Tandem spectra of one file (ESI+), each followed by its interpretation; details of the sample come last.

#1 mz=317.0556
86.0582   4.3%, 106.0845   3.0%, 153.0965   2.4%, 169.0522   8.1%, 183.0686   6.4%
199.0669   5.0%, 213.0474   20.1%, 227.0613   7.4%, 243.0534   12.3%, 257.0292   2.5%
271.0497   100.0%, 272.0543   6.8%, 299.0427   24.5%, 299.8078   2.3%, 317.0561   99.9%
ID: Neutral losses: CH2O2 to 271.0497. Formula candidates: C10H13N4O6S+ (71% of fragment height). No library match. RT = 2726 s

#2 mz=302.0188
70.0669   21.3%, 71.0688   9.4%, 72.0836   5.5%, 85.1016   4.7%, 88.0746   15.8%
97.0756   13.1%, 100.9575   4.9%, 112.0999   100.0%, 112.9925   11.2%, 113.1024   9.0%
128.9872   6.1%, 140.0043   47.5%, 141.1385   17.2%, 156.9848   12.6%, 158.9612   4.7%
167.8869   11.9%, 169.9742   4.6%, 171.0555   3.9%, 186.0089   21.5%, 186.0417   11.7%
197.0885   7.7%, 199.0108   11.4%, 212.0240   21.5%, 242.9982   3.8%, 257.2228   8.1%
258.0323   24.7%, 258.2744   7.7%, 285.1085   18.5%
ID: Small ions: 97.0756 C5H9N2+, 88.0746 C4H10NO+. No confident formula. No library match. RT = 2727 s

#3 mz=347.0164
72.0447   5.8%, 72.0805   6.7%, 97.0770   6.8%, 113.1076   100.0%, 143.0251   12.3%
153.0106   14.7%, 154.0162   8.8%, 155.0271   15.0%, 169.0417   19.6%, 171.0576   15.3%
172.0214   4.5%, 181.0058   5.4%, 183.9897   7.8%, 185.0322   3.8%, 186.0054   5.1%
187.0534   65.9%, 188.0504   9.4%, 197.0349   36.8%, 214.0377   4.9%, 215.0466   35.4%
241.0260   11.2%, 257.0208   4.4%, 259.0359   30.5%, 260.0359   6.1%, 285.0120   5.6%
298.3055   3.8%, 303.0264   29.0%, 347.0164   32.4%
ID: Neutral losses: CO2 to 303.0264. Small ions: 113.1076 C6H13N2+, 97.0770 C5H9N2+, 72.0805 C4H10N+, 72.0447 C3H6NO+. No confident formula. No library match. RT = 2727 s

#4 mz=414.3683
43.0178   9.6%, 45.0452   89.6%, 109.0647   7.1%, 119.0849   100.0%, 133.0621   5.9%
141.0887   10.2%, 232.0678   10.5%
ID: Formula candidates: C23H48N3O3+ (70% of fragment height). If right, neutral C23H47N3O3, [M+H]+. Under C23H48N3O3+: fragments: 119.0849 C9H11+, 109.0647 C7H9O+, 43.0178 C2H3O+. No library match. RT = 2729 s

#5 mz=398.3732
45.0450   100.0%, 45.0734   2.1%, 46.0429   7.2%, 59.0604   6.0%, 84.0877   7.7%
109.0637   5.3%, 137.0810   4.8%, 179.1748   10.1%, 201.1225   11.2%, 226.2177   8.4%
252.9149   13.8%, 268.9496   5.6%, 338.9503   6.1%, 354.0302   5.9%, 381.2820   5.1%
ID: Small ions: 59.0604 C2H7N2+. Formula candidates: C23H48N3O2+ (36% of fragment height). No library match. RT = 2731 s

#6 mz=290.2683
43.0546   4.0% (C3H7+), 45.0339   4.6% (C2H5O+), 55.9348   3.1%, 56.0495   14.0% (C3H6N+), 57.0698   7.7% (C4H9+)
58.0648   29.4% (C3H8N+), 71.0859   5.4% (C5H11+), 74.0612   14.0% (C3H8NO+), 85.1024   11.6%, 88.0746   7.8% (C4H10NO+)
104.0712   4.8% (C4H10NO2+), 118.0869   3.9% (C5H12NO2+), 122.0811   8.9% (C4H12NO3+), 132.0624   2.8%, 154.0162   4.3%
155.0067   5.8%, 158.0570   4.7%, 158.0738   2.2%, 160.0617   7.3%, 198.1245   1.7%
208.0553   2.4%, 227.8698   1.5%, 242.2461   72.1% (C15H32NO+ (CH4O2 lost)), 274.0803   4.1%, 290.2691   100.0% (precursor)
ID: Tentatively N,N-bis(2-hydroxyethyl)dodecan-1-amine oxide, CCCCCCCCCCCC[N+]([O-])(CCO)CCO or a related isomer (C16H35NO3, [M+H]+). Likely class: Organonitrogen compounds. Confidence 0.50. RT = 2732 s.
Possible structures for C16H35NO3 [M+H]+ (probability): N,N-bis(2-hydroxyethyl)dodecan-1-amine oxide, CCCCCCCCCCCC[N+]([O-])(CCO)CCO, p=29% | none of these, p=71%

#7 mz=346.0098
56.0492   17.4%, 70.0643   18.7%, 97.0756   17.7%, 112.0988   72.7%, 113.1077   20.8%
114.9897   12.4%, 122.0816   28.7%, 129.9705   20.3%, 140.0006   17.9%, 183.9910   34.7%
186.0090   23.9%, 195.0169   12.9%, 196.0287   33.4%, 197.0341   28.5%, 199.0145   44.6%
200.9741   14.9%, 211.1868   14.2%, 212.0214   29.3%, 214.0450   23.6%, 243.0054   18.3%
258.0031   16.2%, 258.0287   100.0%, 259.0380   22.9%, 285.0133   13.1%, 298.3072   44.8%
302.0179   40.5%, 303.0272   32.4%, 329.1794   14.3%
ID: Small ions: 122.0816 C4H12NO3+, 113.1077 C6H13N2+, 97.0756 C5H9N2+, 70.0643 C4H8N+, 56.0492 C3H6N+. Commonly read as 70.0643 (proline immonium), though other structures fit. No confident formula. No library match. RT = 2736 s

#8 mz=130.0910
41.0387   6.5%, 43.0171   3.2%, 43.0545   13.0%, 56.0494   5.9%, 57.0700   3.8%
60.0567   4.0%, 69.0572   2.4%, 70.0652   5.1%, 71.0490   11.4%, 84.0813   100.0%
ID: No confident formula. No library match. RT = 2738 s

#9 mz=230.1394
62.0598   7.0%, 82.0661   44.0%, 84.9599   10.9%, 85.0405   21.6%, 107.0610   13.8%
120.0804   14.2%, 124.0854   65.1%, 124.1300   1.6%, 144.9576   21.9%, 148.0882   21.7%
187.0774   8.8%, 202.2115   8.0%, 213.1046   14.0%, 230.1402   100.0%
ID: The ion is C12H16N5+. This scan alone may not settle the call. RT = 2742 s

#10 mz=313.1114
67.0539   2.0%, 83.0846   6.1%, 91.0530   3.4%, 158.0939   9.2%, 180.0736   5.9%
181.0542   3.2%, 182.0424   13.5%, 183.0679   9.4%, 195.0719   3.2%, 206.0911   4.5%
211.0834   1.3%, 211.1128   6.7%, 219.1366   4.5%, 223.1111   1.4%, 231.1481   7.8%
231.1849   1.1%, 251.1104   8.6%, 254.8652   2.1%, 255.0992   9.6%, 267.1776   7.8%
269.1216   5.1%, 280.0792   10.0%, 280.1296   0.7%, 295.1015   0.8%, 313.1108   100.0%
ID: Neutral losses: CO2 to 269.1216. Small ions: 83.0846 C6H11+, 67.0539 C5H7+. No confident formula. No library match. RT = 2742 s

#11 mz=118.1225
44.0499   12.3% (C2H6N+ (C4H10O lost)), 45.0341   8.4% (C2H5O+ (C4H11N lost)), 46.0658   3.9%, 58.0654   50.7% (C3H8N+ (C3H8O lost)), 59.0733   100.0%
70.0647   3.0%, 72.0810   15.8% (C4H10N+ (C2H6O lost)), 100.1128   9.2% (C6H14N+ (H2O lost)), 118.1224   6.8% (precursor)
ID: [M+H]+ of C6H15NO, probably N,N-Diethylethanolamine, CCN(CC)CCO. Confidence 0.80. RT = 2754 s.
Possible structures for C6H15NO [M+H]+ (probability): N,N-Diethylethanolamine, CCN(CC)CCO, p=80% | none of these, p=20%

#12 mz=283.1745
45.0344   100.0% (C2H5O+), 45.0616   2.1%, 82.0643   14.6%, 87.0430   9.1% (C4H7O2+), 89.0640   31.5%
97.0284   14.1% (C5H5O2+), 113.0953   2.5%, 133.0863   3.6%, 177.0863   3.4%, 190.0684   7.6%
265.1560   4.7%
ID: Tentatively Hexaethylene glycol, OCCOCCOCCOCCOCCOCCO (C12H26O7, [M+H]+). Likely class: Organooxygen compounds. Confidence 0.67. RT = 2755 s.
Possible structures for C12H26O7 [M+H]+ (probability): Hexaethylene glycol, OCCOCCOCCOCCOCCOCCO, p=67% | none of these, p=33%

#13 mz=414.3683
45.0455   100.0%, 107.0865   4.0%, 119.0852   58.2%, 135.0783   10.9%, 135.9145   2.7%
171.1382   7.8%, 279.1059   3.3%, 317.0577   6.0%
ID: Formula candidates: C23H48N3O3+ (71% of fragment height). If right, neutral C23H47N3O3, [M+H]+. Under C23H48N3O3+: peaks explained: 171.1382 C10H19O2+, 119.0852 C9H11+. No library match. RT = 2756 s

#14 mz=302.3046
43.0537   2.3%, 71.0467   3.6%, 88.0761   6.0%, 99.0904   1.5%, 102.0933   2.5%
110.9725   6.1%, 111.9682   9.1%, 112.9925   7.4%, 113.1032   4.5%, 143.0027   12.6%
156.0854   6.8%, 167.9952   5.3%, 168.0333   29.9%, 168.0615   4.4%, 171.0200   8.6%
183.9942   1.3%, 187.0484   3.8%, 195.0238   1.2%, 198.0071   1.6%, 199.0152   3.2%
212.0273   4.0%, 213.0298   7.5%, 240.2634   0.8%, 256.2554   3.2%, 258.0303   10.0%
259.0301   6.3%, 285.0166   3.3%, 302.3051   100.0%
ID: Best ion formula, uncertain: C18H40NO2+. RT = 2758 s

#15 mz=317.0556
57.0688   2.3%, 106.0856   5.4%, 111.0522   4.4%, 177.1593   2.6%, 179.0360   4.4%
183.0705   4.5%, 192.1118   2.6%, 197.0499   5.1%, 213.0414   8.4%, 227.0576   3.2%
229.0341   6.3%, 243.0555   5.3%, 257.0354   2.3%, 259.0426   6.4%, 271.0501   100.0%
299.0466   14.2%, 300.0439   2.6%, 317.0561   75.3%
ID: Neutral losses: H2O to 299.0466, CH2O2 to 271.0501. Small ions: 106.0856 C4H12NO2+. Formula candidates: C10H13N4O6S+ (78% of fragment height). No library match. RT = 2759 s

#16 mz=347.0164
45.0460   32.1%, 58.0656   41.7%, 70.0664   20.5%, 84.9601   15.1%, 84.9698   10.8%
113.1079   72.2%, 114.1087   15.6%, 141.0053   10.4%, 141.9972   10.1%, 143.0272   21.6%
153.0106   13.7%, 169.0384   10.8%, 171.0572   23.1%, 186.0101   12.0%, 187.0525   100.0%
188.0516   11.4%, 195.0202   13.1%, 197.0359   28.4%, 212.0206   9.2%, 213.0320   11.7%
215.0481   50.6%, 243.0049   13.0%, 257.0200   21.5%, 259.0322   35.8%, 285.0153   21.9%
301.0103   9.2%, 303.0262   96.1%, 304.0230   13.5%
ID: Neutral losses: CO2 to 303.0262. Small ions: 113.1079 C6H13N2+, 58.0656 C3H8N+. No confident formula. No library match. RT = 2761 s

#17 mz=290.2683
43.0539   12.9% (C3H7+), 56.0497   8.8% (C3H6N+), 57.0694   11.1% (C4H9+), 58.0672   13.0%, 68.0465   2.1%
71.0835   2.2%, 71.0946   0.9%, 74.0603   19.4% (C3H8NO+), 86.0641   1.5%, 88.0765   12.5% (C4H10NO+)
97.0295   3.5%, 97.9690   2.2%, 100.1088   5.9%, 118.0873   13.7% (C5H12NO2+), 122.0814   19.8% (C4H12NO3+)
122.1204   0.9%, 124.0743   2.5%, 160.0585   5.8%, 228.0128   4.6%, 228.2255   6.1%
238.0653   2.2%, 242.2470   38.7% (C15H32NO+ (CH4O2 lost)), 243.2549   12.2%, 244.1271   1.0%, 248.1477   3.8%
290.2699   100.0% (precursor)
ID: Tentatively N,N-bis(2-hydroxyethyl)dodecan-1-amine oxide, CCCCCCCCCCCC[N+]([O-])(CCO)CCO or a related isomer (C16H35NO3, [M+H]+). Likely class: Organonitrogen compounds. Confidence 0.51. RT = 2764 s.
Possible structures for C16H35NO3 [M+H]+ (probability): N,N-bis(2-hydroxyethyl)dodecan-1-amine oxide, CCCCCCCCCCCC[N+]([O-])(CCO)CCO, p=30% | none of these, p=70%

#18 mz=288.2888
42.0338   17.8% (C2H4N+), 57.0715   11.4%, 71.0850   37.6% (C5H11+), 81.0700   31.1% (C6H9+), 81.1034   2.0%
82.0643   13.3% (C5H8N+), 83.0593   4.6%, 85.1012   50.9% (C6H13+), 88.0742   35.4%, 99.0902   33.0%
99.1275   2.5%, 106.0863   74.1% (C4H12NO2+), 106.1197   1.8%, 132.0905   5.0%, 165.8724   29.0%
199.1290   11.9%, 203.0524   2.9%, 206.0935   4.6%, 257.0634   17.9%, 261.2123   16.0%
288.2874   100.0% (precursor)
ID: The ion is C17H38NO2+. Confidence 0.94. RT = 2766 s.
Possible structures for C17H34O2 [M+NH4]+ (probability): Methyl hexadecanoate, CCCCCCCCCCCCCCCC(=O)OC, p=29% | FA 17:0, CCCCCCCCCCCCCCCCC(=O)O, p=9% | none of these, p=62%

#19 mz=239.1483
45.0346   100.0% (C2H5O+), 45.0601   2.1%, 57.0701   10.1% (C4H9+), 83.0822   2.1%, 89.0593   12.7% (C4H9O2+)
ID: C10H23O6+; most likely C10H22O6 as [M+H]+. No structure assigned. Confidence 0.79. RT = 2767 s.
Possible structures for C10H22O6 [M+H]+ (probability): pentaethylene glycol, OCCOCCOCCOCCOCCO, p=42% | none of these, p=58%

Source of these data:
Organism: Homo sapiens
MS platform: 6545 Q-TOF LC/MS
Dose: 20 uL injection
Project: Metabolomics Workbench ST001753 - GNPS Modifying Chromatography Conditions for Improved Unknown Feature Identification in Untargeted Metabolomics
